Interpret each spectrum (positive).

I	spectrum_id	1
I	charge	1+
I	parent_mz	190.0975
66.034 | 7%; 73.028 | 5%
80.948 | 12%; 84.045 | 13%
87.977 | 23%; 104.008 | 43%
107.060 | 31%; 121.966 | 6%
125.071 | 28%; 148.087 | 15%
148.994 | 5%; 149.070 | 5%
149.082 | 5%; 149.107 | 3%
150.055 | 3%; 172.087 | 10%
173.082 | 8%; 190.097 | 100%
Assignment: Tentative composition C10H12N3O+. Confidence 0.66. Retention 7.9 min.
Peak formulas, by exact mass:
  m/z 66.034 C4H4N+
  m/z 84.045 C4H6NO+
  m/z 107.060 C6H7N2+ (C4H5NO lost)
  m/z 125.071 C6H9N2O+ (C4H3N lost)
  m/z 148.087 C8H10N3+ (C2H2O lost)
  m/z 149.070 C8H9N2O+ (C2H3N lost)
  m/z 172.087 C10H10N3+ (H2O lost)
  m/z 190.097 C10H12N3O+ precursor
Possible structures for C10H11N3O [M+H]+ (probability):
  Cc1cc(C)n2c(=O)cc(C)nc2n1 (in silico) (0.11)
  not listed (0.89)

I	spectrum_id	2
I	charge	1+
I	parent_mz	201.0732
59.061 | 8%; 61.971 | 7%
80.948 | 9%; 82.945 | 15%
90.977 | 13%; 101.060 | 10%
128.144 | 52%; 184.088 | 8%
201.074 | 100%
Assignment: Tentative composition C7H14NaO5+. A better scan would help confirm this. Retention 7.9 min.

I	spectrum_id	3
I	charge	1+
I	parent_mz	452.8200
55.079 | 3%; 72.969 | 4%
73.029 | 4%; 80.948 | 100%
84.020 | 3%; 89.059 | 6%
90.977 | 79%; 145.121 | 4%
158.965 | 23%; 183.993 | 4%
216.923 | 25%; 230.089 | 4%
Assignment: Likely inorganic or metal-containing ion. Confidence 0.80. Retention 7.9 min.

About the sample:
Source given for the study: environmental samples
MS platform: Q Exactive
Preparation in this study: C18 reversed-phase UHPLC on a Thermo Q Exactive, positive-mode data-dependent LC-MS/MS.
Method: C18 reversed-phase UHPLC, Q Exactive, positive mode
Data set: EMP 500 Metabolomics
Repository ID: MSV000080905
